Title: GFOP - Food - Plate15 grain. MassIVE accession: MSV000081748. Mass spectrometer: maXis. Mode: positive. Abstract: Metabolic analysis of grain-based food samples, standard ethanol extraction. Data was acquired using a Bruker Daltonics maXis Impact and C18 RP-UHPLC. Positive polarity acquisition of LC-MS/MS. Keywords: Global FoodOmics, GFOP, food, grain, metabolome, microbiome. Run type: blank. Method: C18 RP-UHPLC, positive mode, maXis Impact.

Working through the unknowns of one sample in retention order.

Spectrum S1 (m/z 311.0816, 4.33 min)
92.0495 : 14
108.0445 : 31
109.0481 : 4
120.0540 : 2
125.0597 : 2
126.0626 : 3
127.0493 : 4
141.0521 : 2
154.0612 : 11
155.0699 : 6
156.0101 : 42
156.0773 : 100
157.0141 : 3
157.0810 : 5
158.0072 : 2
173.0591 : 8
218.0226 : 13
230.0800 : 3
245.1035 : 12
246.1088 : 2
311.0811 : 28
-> [M+H]+ of C12H14N4O4S, probably Sulfadimethoxine, COc1cc(NS(=O)(=O)c2ccc(N)cc2)nc(OC)n1.
Possible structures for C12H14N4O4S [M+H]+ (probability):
Sulfadimethoxine, COc1cc(NS(=O)(=O)c2ccc(N)cc2)nc(OC)n1 0.79
sulphamoprine, COc1cc(OC)nc(NS(=O)(=O)c2ccc(N)cc2)n1 0.09
Sulfadoxine, COc1ncnc(NS(=O)(=O)c2ccc(N)cc2)c1OC 0.05
something else 0.07
Peak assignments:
m/z 92.0495 C6H6N+
m/z 108.0445 C6H6NO+
m/z 154.0612 C6H8N3O2+
m/z 155.0699 C8H11O3+
m/z 156.0101 C4H4N4OS+•
m/z 156.0773 C6H10N3O2+
m/z 218.0226 C6H8N3O4S+
m/z 245.1035 C12H13N4O2+
m/z 311.0811 C12H15N4O4S+ precursor

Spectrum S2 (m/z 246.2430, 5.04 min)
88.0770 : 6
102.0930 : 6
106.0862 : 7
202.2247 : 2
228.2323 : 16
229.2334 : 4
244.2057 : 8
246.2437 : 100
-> Composition C14H32NO2+; not identified further. A better scan would help confirm this.

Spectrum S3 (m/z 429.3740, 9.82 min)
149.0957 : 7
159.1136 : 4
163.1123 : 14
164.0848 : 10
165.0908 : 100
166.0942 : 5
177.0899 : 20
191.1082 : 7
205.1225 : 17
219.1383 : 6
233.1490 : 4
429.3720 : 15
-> C29H49O2+; most likely C29H48O2 as [M+H]+. No structure assigned.
Possible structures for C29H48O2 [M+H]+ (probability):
C=C(C)CCCC(C)CCCC(C)CCCC1(C)CCc2c(C)c(O)c(C)c(C)c2O1 0.30
C=C(C)C(CCC(C)CCCC(C)C)CCC1(C)CCc2c(C)c(O)c(C)c(C)c2O1 0.03
something else 0.67
Peak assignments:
m/z 149.0957 C10H13O+
m/z 163.1123 C11H15O+
m/z 165.0908 C10H13O2+
m/z 205.1225 C13H17O2+
m/z 219.1383 C14H19O2+
m/z 429.3720 C29H49O2+ precursor

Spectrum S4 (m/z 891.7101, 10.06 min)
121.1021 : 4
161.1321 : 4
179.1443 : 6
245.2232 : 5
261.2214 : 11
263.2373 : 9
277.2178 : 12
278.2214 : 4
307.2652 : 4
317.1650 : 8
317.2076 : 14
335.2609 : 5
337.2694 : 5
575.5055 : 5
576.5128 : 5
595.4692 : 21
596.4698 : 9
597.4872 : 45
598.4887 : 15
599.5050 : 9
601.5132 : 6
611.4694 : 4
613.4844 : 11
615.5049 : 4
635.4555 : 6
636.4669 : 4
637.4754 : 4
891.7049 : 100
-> Tentative composition C55H96NaO7+.
Peak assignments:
m/z 121.1021 C9H13+
m/z 161.1321 C12H17+
m/z 261.2214 C18H29O+
m/z 263.2373 C18H31O+
m/z 317.2076 C18H30NaO3+
m/z 337.2694 C19H38NaO3+
m/z 575.5055 C37H67O4+
m/z 576.5128 C37H68O4+•
m/z 599.5050 C39H67O4+
m/z 601.5132 C37H70NaO4+
m/z 611.4694 C39H63O5+
m/z 613.4844 C39H65O5+
m/z 891.7049 C55H96NaO7+ precursor

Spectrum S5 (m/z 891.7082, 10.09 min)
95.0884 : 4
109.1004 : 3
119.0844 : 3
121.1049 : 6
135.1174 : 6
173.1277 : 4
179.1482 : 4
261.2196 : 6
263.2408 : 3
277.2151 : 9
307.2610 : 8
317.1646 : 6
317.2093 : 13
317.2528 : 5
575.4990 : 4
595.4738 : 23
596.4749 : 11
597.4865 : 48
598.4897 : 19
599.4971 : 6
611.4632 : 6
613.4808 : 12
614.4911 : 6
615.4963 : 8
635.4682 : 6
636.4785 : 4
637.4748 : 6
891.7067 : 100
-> Tentative composition C55H96NaO7+.
Peak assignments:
m/z 109.1004 C8H13+
m/z 135.1174 C10H15+
m/z 261.2196 C16H30NaO+
m/z 307.2610 C18H36NaO2+
m/z 575.4990 C35H68NaO4+
m/z 595.4738 C39H63O4+
m/z 611.4632 C37H64NaO5+
m/z 891.7067 C55H96NaO7+ precursor

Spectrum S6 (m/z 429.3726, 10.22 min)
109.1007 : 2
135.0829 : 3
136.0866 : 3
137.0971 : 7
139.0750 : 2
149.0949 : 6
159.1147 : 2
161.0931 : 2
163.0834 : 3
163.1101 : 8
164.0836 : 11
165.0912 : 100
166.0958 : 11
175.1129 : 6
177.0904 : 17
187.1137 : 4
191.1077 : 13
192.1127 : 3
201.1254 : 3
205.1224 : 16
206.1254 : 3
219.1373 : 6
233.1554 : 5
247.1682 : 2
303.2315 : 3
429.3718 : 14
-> Composition C29H49O2+; not identified further. Class: Prenol lipids. A better scan would help confirm this.
Possible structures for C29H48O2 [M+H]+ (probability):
C=C(C)CCCC(C)CCCC(C)CCCC1(C)CCc2c(C)c(O)c(C)c(C)c2O1 0.30
C=C(C)C(CCC(C)CCCC(C)C)CCC1(C)CCc2c(C)c(O)c(C)c(C)c2O1 0.03
something else 0.67
Peak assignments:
m/z 164.0836 C10H12O2+•
m/z 165.0912 C10H13O2+
m/z 177.0904 C11H13O2+
m/z 205.1224 C13H17O2+
m/z 219.1373 C14H19O2+
m/z 429.3718 C29H49O2+ precursor

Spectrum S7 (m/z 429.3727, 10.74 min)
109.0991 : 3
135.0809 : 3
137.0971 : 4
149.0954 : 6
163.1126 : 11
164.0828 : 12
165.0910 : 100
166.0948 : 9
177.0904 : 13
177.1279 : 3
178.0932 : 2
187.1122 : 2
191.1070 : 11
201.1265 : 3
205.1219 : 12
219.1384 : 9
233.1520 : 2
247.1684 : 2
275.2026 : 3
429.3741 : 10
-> C29H49O2+; most likely C29H48O2 as [M+H]+. No structure assigned. Class: Prenol lipids.
Possible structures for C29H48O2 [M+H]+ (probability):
C=C(C)CCCC(C)CCCC(C)CCCC1(C)CCc2c(C)c(O)c(C)c(C)c2O1 0.30
C=C(C)C(CCC(C)CCCC(C)C)CCC1(C)CCc2c(C)c(O)c(C)c(C)c2O1 0.03
something else 0.67
Peak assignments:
m/z 149.0954 C10H13O+
m/z 163.1126 C11H15O+
m/z 164.0828 C10H12O2+•
m/z 165.0910 C10H13O2+
m/z 177.0904 C11H13O2+
m/z 191.1070 C12H15O2+
m/z 205.1219 C13H17O2+
m/z 219.1384 C14H19O2+
m/z 429.3741 C29H49O2+ precursor

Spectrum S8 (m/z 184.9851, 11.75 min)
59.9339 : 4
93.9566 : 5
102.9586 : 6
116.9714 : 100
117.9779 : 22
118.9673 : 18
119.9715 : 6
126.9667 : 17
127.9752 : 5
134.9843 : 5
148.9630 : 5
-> Reads as inorganic or metal-containing ion.

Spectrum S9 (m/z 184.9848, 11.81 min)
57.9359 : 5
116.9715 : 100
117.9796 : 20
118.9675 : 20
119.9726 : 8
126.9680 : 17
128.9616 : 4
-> Reads as inorganic or metal-containing ion.

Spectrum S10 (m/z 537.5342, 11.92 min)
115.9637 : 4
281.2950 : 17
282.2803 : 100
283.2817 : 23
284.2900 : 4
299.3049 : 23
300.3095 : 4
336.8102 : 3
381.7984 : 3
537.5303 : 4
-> [M+H]+ of C34H68N2O2; a weak lead is N-[2-(hexadecanoylamino)ethyl]hexadecanamide, CCCCCCCCCCCCCCCC(=O)NCCNC(=O)CCCCCCCCCCCCCCC or something close to it.
Possible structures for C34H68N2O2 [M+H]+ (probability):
N-[2-(hexadecanoylamino)ethyl]hexadecanamide, CCCCCCCCCCCCCCCC(=O)NCCNC(=O)CCCCCCCCCCCCCCC 0.53
something else 0.47
Peak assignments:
m/z 281.2950 C18H37N2+
m/z 282.2803 C18H36NO+
m/z 299.3049 C18H39N2O+
m/z 537.5303 C34H69N2O2+ precursor

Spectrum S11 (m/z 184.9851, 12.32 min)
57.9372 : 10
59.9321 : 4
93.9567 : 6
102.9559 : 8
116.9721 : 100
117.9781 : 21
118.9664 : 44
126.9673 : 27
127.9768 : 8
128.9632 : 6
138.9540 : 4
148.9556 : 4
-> Reads as inorganic or metal-containing ion.

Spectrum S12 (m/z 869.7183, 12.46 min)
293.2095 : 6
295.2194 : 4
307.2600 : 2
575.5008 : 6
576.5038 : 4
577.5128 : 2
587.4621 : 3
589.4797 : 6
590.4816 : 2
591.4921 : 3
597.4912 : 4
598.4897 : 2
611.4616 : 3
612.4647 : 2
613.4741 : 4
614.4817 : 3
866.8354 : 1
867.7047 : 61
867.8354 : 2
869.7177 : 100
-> Tentative composition C53H98NaO7+.

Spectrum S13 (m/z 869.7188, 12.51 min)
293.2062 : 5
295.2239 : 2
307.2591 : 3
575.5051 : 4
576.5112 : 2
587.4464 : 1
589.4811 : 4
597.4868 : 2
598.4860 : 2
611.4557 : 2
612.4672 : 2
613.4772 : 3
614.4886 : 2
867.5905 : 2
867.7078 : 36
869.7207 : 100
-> Tentative composition C53H98NaO7+.

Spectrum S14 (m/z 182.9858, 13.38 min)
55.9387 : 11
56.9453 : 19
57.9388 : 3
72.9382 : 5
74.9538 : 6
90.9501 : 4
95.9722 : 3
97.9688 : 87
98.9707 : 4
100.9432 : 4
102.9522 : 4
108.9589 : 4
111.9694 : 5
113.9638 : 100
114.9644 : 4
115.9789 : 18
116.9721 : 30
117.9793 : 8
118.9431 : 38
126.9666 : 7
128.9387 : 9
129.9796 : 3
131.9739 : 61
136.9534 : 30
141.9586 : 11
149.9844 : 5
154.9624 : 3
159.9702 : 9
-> Reads as inorganic or metal-containing ion.
